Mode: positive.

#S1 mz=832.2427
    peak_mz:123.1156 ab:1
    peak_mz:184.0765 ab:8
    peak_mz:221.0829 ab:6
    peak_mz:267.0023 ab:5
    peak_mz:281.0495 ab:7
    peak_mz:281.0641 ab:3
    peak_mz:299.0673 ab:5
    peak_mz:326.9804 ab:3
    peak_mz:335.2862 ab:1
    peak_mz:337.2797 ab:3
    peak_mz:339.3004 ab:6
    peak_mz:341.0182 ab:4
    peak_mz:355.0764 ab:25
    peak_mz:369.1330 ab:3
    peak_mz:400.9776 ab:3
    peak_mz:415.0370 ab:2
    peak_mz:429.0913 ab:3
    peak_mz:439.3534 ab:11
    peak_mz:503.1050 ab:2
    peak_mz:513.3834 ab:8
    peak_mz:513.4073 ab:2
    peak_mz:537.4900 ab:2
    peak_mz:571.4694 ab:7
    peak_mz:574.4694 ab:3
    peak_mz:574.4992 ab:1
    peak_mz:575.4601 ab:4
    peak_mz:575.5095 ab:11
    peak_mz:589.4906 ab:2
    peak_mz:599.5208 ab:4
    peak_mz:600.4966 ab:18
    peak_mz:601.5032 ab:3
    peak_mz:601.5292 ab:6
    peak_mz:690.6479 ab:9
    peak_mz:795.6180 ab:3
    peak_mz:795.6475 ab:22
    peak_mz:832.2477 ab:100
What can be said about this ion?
Reads as siloxane background ion. A better scan would help confirm this. Retention time: 9.0 min.

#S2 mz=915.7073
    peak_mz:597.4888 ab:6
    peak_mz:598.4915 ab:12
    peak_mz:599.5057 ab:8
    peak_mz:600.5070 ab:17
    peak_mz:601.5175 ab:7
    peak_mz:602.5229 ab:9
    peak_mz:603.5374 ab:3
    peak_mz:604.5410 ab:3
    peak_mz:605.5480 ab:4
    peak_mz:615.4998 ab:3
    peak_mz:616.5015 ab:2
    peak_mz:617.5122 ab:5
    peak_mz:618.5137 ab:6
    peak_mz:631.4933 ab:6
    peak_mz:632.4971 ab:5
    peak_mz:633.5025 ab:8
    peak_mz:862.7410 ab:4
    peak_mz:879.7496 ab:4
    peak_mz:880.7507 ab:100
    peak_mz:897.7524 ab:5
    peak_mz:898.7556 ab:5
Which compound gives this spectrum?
Ion formula C57H96NaO7+; adduct and structure open. This ion alone may not settle the call. Retention time: 9.1 min.

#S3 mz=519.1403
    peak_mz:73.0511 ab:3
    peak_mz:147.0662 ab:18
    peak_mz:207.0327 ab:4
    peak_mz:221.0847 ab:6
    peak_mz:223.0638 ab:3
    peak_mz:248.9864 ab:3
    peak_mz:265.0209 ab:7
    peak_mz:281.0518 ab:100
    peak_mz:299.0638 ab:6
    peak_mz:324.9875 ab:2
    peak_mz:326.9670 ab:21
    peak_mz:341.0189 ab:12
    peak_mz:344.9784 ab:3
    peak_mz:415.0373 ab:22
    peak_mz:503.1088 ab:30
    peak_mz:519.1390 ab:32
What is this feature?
Reads as siloxane background ion. Retention time: 9.1 min.

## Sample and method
Organism: Rattus norvegicus
Material: mammary gland fat pad
Method: QTOF positive mode
Title: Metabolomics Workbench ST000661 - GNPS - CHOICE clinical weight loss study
